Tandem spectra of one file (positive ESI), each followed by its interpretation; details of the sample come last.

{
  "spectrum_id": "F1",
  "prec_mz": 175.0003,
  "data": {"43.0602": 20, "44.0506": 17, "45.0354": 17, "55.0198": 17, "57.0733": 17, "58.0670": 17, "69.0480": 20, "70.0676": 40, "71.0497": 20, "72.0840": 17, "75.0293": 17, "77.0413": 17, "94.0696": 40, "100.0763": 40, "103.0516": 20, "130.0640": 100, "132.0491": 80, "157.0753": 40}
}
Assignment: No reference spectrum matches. Formula: undetermined. Low-mass fragments fit 55.0198 C3H3O+. Retention time: 2.7 min.

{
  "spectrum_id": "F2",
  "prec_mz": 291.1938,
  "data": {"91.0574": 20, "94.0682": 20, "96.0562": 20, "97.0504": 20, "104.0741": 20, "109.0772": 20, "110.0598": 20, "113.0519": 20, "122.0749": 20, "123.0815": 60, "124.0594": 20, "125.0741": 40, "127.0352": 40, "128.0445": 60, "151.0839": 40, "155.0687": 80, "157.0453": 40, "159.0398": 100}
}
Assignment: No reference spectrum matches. Formula: undetermined. Low-mass fragments fit 97.0504 C3H5N4+. Retention time: 2.7 min.

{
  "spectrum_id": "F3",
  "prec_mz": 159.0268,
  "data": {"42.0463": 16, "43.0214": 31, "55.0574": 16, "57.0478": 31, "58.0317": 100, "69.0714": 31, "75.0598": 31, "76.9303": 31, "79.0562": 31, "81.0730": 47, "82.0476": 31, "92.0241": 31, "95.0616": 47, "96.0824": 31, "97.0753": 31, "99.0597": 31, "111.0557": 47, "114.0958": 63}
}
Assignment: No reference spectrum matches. Formula: undetermined. Retention time: 2.7 min.

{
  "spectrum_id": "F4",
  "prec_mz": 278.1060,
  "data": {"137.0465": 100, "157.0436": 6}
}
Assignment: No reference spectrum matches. Formula: undetermined. Retention time: 2.7 min.

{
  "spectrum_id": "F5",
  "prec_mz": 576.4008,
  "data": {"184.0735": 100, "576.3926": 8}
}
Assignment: Probably LPC 22:2 or its isomer PC O-22:2, C30H58NO7P, as [M+H]+. Retention time: 2.7 min.
Peak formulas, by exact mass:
- 184.0735 C5H15NO4P+

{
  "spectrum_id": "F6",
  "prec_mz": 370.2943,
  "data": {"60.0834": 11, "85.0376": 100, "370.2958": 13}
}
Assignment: Tentative composition C21H40NO4+. Retention time: 2.7 min.

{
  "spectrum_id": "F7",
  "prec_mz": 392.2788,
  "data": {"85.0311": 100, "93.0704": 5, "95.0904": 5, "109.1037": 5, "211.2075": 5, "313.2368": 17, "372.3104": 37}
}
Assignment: The ion is C21H39NNaO4+. Another ion of the same compound would help confirm this. Much of the strong signal is not assigned to this ion. Retention time: 2.7 min.

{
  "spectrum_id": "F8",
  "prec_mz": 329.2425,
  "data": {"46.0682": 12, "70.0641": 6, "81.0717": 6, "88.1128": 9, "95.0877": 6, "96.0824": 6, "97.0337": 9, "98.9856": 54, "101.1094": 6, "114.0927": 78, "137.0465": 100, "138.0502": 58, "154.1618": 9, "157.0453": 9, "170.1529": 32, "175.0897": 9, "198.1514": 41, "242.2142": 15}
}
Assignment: Tentative composition C17H33N2O4+. This spectrum alone may not be enough to confirm it. Retention time: 2.7 min.

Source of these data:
Sample origin: Haliotis discus hannai
Mass spectrometer: ABI Sciex 5600 TripleTOF
Method: positive ion mode, HILIC
Treatment: 31 °C acute heat for 3 hours
Acclimation: 30 °C for 62 days
Material: hepatopancreas
Sample: heat exposure: group H exposure to 31°C for 3hours; chromatography: HILIC; Acquity UPLC BEH Amide (100 x 2.1mm, 1.7µm)
Dataset: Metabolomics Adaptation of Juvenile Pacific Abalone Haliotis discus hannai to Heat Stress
